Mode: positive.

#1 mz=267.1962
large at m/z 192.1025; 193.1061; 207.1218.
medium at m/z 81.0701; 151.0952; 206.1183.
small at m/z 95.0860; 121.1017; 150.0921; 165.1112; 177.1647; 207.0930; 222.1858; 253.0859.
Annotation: Tentative composition C16H27O3+. The call may need more than this one scan. Much of the strong signal is not assigned to this ion. Eluted at 12.8 min.

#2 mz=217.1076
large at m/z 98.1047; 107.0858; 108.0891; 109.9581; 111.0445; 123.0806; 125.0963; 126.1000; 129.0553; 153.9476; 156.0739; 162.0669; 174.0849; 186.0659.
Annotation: Tentative composition C10H17O5+. The call may need more than this one scan. Much of the strong signal is not assigned to this ion. Eluted at 12.9 min.

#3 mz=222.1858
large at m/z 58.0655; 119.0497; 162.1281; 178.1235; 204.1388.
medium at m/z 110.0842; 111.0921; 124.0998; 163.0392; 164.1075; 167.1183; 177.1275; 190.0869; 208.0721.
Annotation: Tentative composition C14H24NO+. Eluted at 13.0 min.

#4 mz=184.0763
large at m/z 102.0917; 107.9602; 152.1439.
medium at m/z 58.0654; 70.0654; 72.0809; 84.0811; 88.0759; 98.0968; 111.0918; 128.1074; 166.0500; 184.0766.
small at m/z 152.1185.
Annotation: Tentative composition C12H10NO+. The call may need more than this one scan. Much of the strong signal is not assigned to this ion. Eluted at 13.0 min.

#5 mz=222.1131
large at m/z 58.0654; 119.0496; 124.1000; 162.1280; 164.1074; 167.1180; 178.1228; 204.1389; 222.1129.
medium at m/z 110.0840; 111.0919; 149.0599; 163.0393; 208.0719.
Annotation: Likely formula C12H15NO3 ([M+H]+, ion C12H16NO3+). Eluted at 13.0 min.

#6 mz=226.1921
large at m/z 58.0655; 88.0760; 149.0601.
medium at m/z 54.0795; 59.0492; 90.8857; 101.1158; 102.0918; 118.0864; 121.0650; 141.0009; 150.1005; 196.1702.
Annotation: Tentative composition C12H24N3O+. Eluted at 13.1 min.
Peaks: 121.0650 C8H9O+ | 102.0918 C5H12NO+ | 88.0760 C4H10NO+ | 59.0492 C3H7O+ | 58.0655 C3H8N+

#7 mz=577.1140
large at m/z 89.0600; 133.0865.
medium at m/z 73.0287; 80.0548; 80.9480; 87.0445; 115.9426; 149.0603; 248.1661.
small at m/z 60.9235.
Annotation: Small ions: 133.0865 C6H13O3+, 89.0600 C4H9O2+, 87.0445 C4H7O2+, 73.0287 C3H5O2+. Formula candidates: C33H21O10+, score 0.45. Eluted at 13.2 min.

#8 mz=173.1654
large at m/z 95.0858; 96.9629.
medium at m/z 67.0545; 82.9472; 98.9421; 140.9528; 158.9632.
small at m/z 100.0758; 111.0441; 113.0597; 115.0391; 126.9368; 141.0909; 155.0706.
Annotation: Likely formula C9H20N2O ([M+H]+, ion C9H21N2O+). Eluted at 13.2 min.

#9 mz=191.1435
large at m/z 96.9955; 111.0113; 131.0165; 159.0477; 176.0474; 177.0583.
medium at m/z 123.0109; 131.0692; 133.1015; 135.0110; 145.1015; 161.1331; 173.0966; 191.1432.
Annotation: Tentative composition C13H19O+. Eluted at 13.3 min.

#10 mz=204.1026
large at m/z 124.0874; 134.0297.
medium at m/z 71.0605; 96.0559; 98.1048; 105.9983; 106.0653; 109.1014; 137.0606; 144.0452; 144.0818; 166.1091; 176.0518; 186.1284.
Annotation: The ion is C12H14NO2+. This scan alone may not settle the call. Eluted at 13.3 min.

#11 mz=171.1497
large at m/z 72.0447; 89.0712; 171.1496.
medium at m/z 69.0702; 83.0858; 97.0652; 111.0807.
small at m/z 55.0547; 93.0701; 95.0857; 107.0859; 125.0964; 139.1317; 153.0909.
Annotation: Tentatively 3-Cyclohexyl-1,1-dimethylurea, CN(C)C(=O)NC1CCCCC1 (C9H18N2O, [M+H]+). Eluted at 13.5 min.
Peaks: 171.1496 precursor | 125.0964 C8H13O+ (CH6N2 lost) | 111.0807 C7H11O+ (C2H8N2 lost) | 97.0652 C6H9O+ (C3H10N2 lost) | 93.0701 C7H9+ (C2H10N2O lost) | 89.0712 C3H9N2O+ (C6H10 lost) | 83.0858 C6H11+ (C3H8N2O lost) | 72.0447 C3H6NO+ (C6H13N lost) | 69.0702 C5H9+ | 55.0547 C4H7+
Candidates for C9H18N2O [M+H]+, with the chance of each: 64% 3-Cyclohexyl-1,1-dimethylurea, CN(C)C(=O)NC1CCCCC1 | 36% something else

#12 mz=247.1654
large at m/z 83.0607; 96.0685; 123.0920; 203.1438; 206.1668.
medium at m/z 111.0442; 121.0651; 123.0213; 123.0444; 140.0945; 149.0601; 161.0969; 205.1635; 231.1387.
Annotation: Small ions: 111.0442 C6H7O2+, 83.0607 C4H7N2+. Eluted at 13.5 min.

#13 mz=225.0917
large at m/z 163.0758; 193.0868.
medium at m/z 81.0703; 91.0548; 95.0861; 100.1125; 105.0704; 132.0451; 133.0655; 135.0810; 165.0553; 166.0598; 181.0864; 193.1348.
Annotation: Likely formula C15H12O2 ([M+H]+, ion C15H13O2+). Eluted at 13.5 min.

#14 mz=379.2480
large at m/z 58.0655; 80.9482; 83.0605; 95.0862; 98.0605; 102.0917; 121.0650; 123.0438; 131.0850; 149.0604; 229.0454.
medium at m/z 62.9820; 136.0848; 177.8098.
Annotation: Small ions: 121.0650 C8H9O+, 102.0917 C5H12NO+, 98.0605 C5H8NO+, 95.0862 C7H11+, 83.0605 C4H7N2+, 58.0655 C3H8N+. Eluted at 13.5 min.

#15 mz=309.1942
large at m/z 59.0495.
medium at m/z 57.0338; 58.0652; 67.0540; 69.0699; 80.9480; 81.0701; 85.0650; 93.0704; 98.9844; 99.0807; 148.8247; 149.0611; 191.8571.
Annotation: Small ions: 99.0807 C6H11O+, 93.0704 C7H9+, 85.0650 C5H9O+, 81.0701 C6H9+, 69.0699 C5H9+, 67.0540 C5H7+, 59.0495 C3H7O+, 58.0652 C3H8N+, 57.0338 C3H5O+. Eluted at 13.5 min.

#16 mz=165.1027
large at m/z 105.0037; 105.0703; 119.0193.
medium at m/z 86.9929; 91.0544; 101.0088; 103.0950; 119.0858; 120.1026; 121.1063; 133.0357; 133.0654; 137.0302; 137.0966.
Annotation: Tentative composition C9H13N2O+. The call may need more than this one scan. Eluted at 13.5 min.

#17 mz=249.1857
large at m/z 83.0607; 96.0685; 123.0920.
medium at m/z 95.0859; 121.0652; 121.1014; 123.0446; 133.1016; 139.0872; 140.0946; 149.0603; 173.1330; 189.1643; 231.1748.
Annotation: The ion is C16H25O2+. This scan alone may not settle the call. Eluted at 13.6 min.

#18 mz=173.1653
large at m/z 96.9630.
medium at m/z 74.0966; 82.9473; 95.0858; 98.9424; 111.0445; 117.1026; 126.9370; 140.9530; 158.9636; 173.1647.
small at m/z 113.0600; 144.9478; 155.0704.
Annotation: Likely formula C9H20N2O ([M+H]+, ion C9H21N2O+). Much of the strong signal is not assigned to this ion. Eluted at 13.7 min.

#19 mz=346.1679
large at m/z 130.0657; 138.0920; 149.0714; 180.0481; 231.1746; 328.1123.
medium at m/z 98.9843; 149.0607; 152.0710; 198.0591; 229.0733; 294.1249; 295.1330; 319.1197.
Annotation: Small ions: 152.0710 C8H10NO2+, 138.0920 C8H12NO+, 130.0657 C9H8N+. Eluted at 13.7 min.

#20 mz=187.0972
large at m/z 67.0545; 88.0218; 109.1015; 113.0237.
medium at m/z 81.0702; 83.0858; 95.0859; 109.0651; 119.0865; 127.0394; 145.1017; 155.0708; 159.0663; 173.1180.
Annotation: Likely formula C9H14O4 ([M+H]+, ion C9H15O4+). Eluted at 13.7 min.
Peaks: 159.0663 C7H11O4+ (C2H4 lost) | 155.0708 C8H11O3+ (CH4O lost) | 127.0394 C6H7O3+ (C3H8O lost) | 113.0237 C5H5O3+ (C4H10O lost) | 109.1015 C8H13+ (CH2O4 lost) | 109.0651 C7H9O+ (C2H6O3 lost) | 95.0859 C7H11+ (C2H4O4 lost) | 83.0858 C6H11+ | 81.0702 C6H9+ | 67.0545 C5H7+

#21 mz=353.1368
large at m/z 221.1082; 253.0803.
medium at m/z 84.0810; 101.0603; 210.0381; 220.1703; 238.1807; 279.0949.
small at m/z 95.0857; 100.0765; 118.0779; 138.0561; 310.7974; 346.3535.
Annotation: Small ions: 101.0603 C5H9O2+, 84.0810 C5H10N+. Eluted at 13.8 min.

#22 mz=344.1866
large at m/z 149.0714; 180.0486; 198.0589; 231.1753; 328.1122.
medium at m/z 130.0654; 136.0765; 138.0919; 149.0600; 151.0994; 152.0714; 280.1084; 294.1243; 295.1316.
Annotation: Small ions: 152.0714 C8H10NO2+, 138.0919 C8H12NO+, 136.0765 C8H10NO+, 130.0654 C9H8N+. Eluted at 13.8 min.

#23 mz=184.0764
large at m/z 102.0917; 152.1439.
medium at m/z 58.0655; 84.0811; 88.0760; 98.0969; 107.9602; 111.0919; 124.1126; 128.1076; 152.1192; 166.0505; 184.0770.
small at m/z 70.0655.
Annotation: Small ions: 111.0919 C6H11N2+, 88.0760 C4H10NO+, 58.0655 C3H8N+. Eluted at 13.9 min.

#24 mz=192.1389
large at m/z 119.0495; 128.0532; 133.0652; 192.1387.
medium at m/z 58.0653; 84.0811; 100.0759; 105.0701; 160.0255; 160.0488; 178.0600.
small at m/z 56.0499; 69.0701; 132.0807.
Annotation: The ion is C12H18NO+. Eluted at 14.0 min.

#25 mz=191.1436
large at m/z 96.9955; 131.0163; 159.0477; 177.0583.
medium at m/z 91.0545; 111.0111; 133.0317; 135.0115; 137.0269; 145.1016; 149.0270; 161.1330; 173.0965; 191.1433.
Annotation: Tentative composition C13H19O+. Much of the strong signal is not assigned to this ion. Eluted at 14.0 min.

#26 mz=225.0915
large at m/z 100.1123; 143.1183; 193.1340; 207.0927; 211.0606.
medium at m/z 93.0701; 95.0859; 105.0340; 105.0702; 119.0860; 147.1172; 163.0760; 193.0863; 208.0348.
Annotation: Tentative composition C15H13O2+. The call may need more than this one scan. Much of the strong signal is not assigned to this ion. Eluted at 14.0 min.

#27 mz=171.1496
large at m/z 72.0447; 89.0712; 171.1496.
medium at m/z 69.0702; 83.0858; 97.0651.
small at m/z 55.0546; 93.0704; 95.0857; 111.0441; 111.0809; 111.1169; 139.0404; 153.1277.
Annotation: Tentatively 3-Cyclohexyl-1,1-dimethylurea, CN(C)C(=O)NC1CCCCC1 (C9H18N2O, [M+H]+). Eluted at 14.1 min.
Peaks: 171.1496 precursor | 111.1169 C8H15+ (CH4N2O lost) | 111.0809 C7H11O+ (C2H8N2 lost) | 97.0651 C6H9O+ (C3H10N2 lost) | 95.0857 C7H11+ (C2H8N2O lost) | 93.0704 C7H9+ (C2H10N2O lost) | 89.0712 C3H9N2O+ (C6H10 lost) | 83.0858 C6H11+ (C3H8N2O lost) | 72.0447 C3H6NO+ (C6H13N lost) | 69.0702 C5H9+ | 55.0546 C4H7+
Candidates for C9H18N2O [M+H]+, with the chance of each: 60% 3-Cyclohexyl-1,1-dimethylurea, CN(C)C(=O)NC1CCCCC1 | 40% something else

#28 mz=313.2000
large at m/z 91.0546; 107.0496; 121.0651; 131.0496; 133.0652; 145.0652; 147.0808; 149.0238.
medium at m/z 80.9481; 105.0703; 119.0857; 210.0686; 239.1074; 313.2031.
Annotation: Small ions: 121.0651 C8H9O+, 119.0857 C9H11+, 107.0496 C7H7O+, 105.0703 C8H9+, 91.0546 C7H7+. Eluted at 14.3 min.

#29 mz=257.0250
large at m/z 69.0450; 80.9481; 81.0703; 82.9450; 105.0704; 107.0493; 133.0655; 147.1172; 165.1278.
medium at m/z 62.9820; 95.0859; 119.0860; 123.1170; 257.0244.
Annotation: Small ions: 105.0704 C8H9+. Eluted at 14.3 min.

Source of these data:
Instrument: Q Exactive
Preparation in this study: Wastewater effluent samples, LC-HRMS/MS on Q Exactive, positive ionisation mode.
Method: positive mode LC-MS/MS Q Exactive
Material: wastewater effluent
Project: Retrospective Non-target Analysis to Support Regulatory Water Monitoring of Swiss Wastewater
